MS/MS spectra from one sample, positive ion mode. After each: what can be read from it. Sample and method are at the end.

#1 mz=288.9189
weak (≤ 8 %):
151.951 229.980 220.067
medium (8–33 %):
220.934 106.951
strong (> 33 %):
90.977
Likely inorganic or metal-containing ion. Estimated probability 0.80. Retention time: 0.2 min.

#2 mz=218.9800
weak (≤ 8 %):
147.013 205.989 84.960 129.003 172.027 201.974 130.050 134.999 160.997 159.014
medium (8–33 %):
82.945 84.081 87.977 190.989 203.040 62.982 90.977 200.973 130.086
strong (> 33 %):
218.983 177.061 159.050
No annotation. Retention time: 0.2 min.

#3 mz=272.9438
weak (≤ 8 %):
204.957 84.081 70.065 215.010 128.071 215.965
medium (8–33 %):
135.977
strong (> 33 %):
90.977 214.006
Fragments with one fitting formula: 70.065 C4H8N+. Retention time: 0.2 min.

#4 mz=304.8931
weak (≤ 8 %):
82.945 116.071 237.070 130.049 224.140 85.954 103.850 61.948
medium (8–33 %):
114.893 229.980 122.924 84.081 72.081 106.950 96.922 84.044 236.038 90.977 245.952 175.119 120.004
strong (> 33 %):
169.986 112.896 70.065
Likely inorganic or metal-containing ion. Estimated probability 0.80. Retention time: 0.3 min.

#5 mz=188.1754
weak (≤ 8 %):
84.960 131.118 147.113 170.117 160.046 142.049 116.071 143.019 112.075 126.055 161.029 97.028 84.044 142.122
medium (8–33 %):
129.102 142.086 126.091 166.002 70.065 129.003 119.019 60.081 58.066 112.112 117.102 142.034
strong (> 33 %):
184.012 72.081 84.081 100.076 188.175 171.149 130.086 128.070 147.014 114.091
Tentatively N1-Acetylspermidine, CC(=O)NCCCNCCCCN (C9H21N3O, [M+H]+). Class: Carboximidic acids and derivatives. Estimated probability 0.63. Retention time: 0.3 min.
Annotated peaks: 188.175 precursor; 171.149 C9H19N2O+ loss of NH3; 131.118 C6H15N2O+ loss of C3H7N; 129.102 C6H13N2O+ loss of C3H9N; 117.102 C5H13N2O+ loss of C4H9N; 114.091 C6H12NO+ loss of C3H10N2; 112.112 C7H14N+ loss of C2H8N2O; 100.076 C5H10NO+ loss of C4H12N2; 84.081 C5H10N+; 72.081 C4H10N+; 70.065 C4H8N+; 60.081 C3H10N+; 58.066 C3H8N+
Ranked candidates for C9H21N3O [M+H]+: N1-Acetylspermidine, CC(=O)NCCCNCCCCN (0.63); N8-Acetylspermidine, CC(=O)NCCCCNCCCN (0.05); other (0.32)

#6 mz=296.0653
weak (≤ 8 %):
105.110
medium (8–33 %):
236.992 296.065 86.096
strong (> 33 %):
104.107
Likely Glycero-3-phosphocholine, C[N+](C)(C)CCOP(=O)([O-])OCC(O)CO (C8H20NO6P, [M+K]+). Class: Glycerophospholipids. Estimated probability 0.87. Retention time: 0.3 min.
Annotated peaks: 296.065 precursor; 236.992 C5H11KO6P+ loss of C3H9N; 104.107 C5H14NO+ choline; 86.096 C5H12N+
Ranked candidates for C8H20NO6P [M+K]+: Glycero-3-phosphocholine, C[N+](C)(C)CCOP(=O)([O-])OCC(O)CO (0.87); other (0.13)

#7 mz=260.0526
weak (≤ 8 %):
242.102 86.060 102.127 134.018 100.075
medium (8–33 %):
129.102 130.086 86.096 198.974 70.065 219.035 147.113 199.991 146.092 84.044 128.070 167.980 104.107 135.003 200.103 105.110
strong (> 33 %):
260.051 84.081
Ion formula C11H11NNaO5+; adduct and structure open. Another ion of the same compound would help confirm this. Retention time: 0.3 min.

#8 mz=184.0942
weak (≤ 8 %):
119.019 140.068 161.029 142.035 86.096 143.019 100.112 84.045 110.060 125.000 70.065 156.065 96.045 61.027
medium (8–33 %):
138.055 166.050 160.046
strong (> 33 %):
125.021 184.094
Tentatively Carnitine, C[N+](C)(C)CC(O)CC(=O)O (C7H15NO3, [M+Na]+). Estimated probability 0.67. Retention time: 0.3 min.
Annotated peaks: 184.094 precursor; 140.068 C5H11NNaO2+ loss of C2H4O; 125.021 C4H6NaO3+ loss of C3H9N; 110.060 C6H8NO+ loss of CH7NaO2; 100.112 C6H14N+ loss of CHNaO3; 86.096 C5H12N+ loss of C2H3NaO3; 84.045 C4H6NO+
Ranked candidates for C7H16NO3 [M+Na]+: Carnitine, C[N+](C)(C)CC(O)CC(=O)O (0.67); other (0.33)

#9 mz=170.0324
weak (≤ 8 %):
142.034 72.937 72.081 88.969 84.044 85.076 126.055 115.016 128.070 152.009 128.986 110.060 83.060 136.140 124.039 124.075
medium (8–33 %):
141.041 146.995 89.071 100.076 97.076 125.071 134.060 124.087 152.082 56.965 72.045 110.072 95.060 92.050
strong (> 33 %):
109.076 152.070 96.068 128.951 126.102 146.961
Likely inorganic or metal-containing ion. This scan alone may not settle the call. Estimated probability 0.78. Retention time: 0.3 min.

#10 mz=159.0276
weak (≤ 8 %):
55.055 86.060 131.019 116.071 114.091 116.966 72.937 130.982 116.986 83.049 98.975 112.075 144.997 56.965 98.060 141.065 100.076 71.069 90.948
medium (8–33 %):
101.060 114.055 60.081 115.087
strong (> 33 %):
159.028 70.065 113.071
Best ion formula, uncertain: C5H4N4NaO+. May be an in-source fragment. Much of the strong signal is not assigned to this ion. Retention time: 0.3 min.

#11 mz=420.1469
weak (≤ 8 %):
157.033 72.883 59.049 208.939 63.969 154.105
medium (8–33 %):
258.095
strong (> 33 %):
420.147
Ion C15H27NNaO11+, likely [M+Na]+ of C15H27NO11; structure open. This scan alone may not settle the call. Estimated probability 0.78. Retention time: 0.4 min.
Annotated peaks: 420.147 precursor; 258.095 C9H17NNaO6+; 59.049 C3H7O+

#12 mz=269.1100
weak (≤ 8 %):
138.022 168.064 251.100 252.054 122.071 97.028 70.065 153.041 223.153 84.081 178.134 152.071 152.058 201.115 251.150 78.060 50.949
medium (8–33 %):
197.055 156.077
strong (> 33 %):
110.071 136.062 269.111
Best ion formula, uncertain: C10H18N2NaO5+. Another ion of the same compound would help confirm this. Retention time: 0.4 min.

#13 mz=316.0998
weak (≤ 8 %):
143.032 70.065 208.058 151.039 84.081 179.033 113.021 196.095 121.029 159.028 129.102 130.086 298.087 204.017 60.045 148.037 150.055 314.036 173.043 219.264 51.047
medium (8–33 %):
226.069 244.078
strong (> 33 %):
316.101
Tentatively N-Acetylmuramic Acid, CC(=O)NC1C(O)OC(CO)C(O)C1OC(C)C(=O)O (C11H19NO8, [M+Na]+). Class: Organooxygen compounds. Estimated probability 0.66. Retention time: 0.4 min.
Annotated peaks: 316.101 precursor; 244.078 C8H15NNaO6+ loss of C3H4O2; 226.069 C8H13NNaO5+ loss of C3H6O3; 208.058 C8H11NNaO4+; 196.095 C8H15NNaO3+; 179.033 C9H7O4+; 173.043 C7H9O5+; 159.028 C6H7O5+; 151.039 C8H7O3+; 150.055 C8H8NO2+; 148.037 C6H7NNaO2+; 143.032 C4H8NaO4+; 130.086 C6H12NO2+; 121.029 C7H5O2+; 113.021 C3H6NaO3+; 84.081 C5H10N+; 70.065 C4H8N+; 60.045 C2H6NO+
Ranked candidates for C11H19NO8 [M+Na]+: N-Acetylmuramic Acid, CC(=O)NC1C(O)OC(CO)C(O)C1OC(C)C(=O)O (0.74); other (0.26)

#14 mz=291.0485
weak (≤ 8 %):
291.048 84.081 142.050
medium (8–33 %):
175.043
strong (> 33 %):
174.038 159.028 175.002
Candidate ion formulas, none certain: C8H12N4O6P+ (score 0.40, explains 88%). Retention time: 0.4 min.

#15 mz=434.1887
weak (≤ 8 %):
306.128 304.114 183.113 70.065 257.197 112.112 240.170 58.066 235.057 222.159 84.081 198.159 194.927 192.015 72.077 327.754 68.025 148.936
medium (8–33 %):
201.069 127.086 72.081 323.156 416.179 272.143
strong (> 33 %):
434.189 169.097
Ion C17H32N5O4S2+, likely [M+H]+ of C17H31N5O4S2; structure open. Estimated probability 0.83. Retention time: 0.4 min.
Annotated peaks: 434.189 precursor; 416.179 C17H30N5O3S2+ loss of H2O; 323.156 C12H27N4O2S2+; 304.114 C12H22N3O2S2+; 272.143 C12H22N3O2S+; 257.197 C12H25N4O2+; 240.170 C12H22N3O2+; 222.159 C12H20N3O+; 198.159 C10H20N3O+; 183.113 C9H15N2O2+; 169.097 C8H13N2O2+; 148.936 C3HO3S2+; 127.086 C6H11N2O+; 112.112 C7H14N+; 84.081 C5H10N+; 72.081 C4H10N+; 70.065 C4H8N+; 58.066 C3H8N+

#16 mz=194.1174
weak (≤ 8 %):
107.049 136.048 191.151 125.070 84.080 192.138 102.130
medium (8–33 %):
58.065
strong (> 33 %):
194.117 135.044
Tentatively (4-carboxyphenyl)methyl-trimethylazanium, C[N+](C)(C)Cc1ccc(C(=O)O)cc1 (C11H16NO2, [M]+). Estimated probability 0.57. Retention time: 0.4 min.
Annotated peaks: 194.117 precursor; 135.044 C8H7O2+ loss of C3H9N; 107.049 C7H7O+ loss of C4H9NO; 58.065 C3H8N+
Ranked candidates for C11H16NO2 [M]+: (4-carboxyphenyl)methyl-trimethylazanium, C[N+](C)(C)Cc1ccc(C(=O)O)cc1 (0.57); (3-carboxyphenyl)methyl-trimethylazanium, C[N+](C)(C)Cc1cccc(C(=O)O)c1 (0.06); other (0.37)

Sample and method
Organism or sample type: Rattus norvegicus
Mass spectrometer: Q Exactive
Preparation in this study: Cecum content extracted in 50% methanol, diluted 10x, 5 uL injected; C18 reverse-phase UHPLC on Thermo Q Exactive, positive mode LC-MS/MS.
Run details: material: cecum; extract: 50% MeOH; method: C18 reverse phase, positive mode, Q Exactive; setting: site NY
Title: CMI - SEED - Cecum Metabolomics
Keywords: rat, cecum, SEED, CMI
